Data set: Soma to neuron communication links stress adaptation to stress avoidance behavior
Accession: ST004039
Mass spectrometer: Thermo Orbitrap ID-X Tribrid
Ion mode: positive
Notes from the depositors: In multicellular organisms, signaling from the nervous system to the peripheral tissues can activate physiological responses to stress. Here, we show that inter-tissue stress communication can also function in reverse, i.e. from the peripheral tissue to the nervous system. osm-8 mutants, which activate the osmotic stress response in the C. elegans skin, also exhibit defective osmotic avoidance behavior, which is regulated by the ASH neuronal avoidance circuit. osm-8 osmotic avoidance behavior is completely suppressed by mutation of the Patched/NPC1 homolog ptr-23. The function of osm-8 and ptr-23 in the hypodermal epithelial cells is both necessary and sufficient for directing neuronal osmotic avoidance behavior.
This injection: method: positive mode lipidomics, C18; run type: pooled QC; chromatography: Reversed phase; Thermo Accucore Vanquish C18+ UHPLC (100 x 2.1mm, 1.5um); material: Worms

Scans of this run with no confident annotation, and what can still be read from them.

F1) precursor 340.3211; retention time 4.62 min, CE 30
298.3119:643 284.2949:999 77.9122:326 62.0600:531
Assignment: A weak lead: NAE 19:1, C21H41NO2, [M+H]+. Estimated probability 0.60. The spectrum may be mixed.

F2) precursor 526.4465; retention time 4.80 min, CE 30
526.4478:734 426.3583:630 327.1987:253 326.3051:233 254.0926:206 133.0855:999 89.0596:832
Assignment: Best ion formula, uncertain: C31H60NO5+. This spectrum alone may not be enough to confirm it. Estimated probability 0.77. The spectrum may be mixed.

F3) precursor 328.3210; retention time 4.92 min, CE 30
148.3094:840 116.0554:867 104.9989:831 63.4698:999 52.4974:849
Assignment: The ion is C20H42NO2+. This scan alone may not settle the call. Much of the strong signal is not assigned to this ion. The spectrum may be mixed.

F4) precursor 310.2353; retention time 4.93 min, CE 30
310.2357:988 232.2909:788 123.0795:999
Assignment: Likely Lauryl diethanolamide, CCCCCCCCCCCC(=O)N(CCO)CCO or a close isomer (C16H33NO3, [M+Na]+). Likely class: Fatty Acyls. Another ion of the same compound would help confirm this. Estimated probability 0.79. The spectrum may be mixed.

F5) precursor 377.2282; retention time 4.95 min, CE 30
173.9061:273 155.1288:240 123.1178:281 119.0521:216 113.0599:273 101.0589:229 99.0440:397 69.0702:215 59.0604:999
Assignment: Best ion formula, uncertain: C17H33N2O7+. Another ion of the same compound would help confirm this. Estimated probability 0.90. The spectrum may be mixed.

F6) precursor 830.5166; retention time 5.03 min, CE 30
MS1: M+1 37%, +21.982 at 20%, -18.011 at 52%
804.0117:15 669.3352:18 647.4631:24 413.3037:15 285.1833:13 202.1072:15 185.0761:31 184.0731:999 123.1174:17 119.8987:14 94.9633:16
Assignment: Best ion formula, uncertain: C41H78NNaO12P+. Another ion of the same compound would help confirm this. Estimated probability 0.51.

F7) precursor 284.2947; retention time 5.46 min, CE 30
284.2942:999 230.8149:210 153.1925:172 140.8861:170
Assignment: Best ion formula, uncertain: C18H38NO+. The spectrum may be mixed.

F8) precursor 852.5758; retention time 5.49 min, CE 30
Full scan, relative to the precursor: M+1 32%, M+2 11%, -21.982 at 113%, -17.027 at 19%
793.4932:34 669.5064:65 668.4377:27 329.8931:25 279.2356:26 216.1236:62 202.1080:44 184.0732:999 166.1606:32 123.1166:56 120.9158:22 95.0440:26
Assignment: [M]+ of C47H83NO10P; a weak lead is PC(DiMe(11,3)/MonoMe(11,3)), CCCc1cc(C)c(CCCCCCCCCCC(=O)OC(COC(=O)CCCCCCCCCCc2oc(CCC)c(C)c2C)COP(=O)(O)OCC[N+](C)(C)C)o1 or something close to it. Likely class: Glycerophospholipids. Estimated probability 0.52.
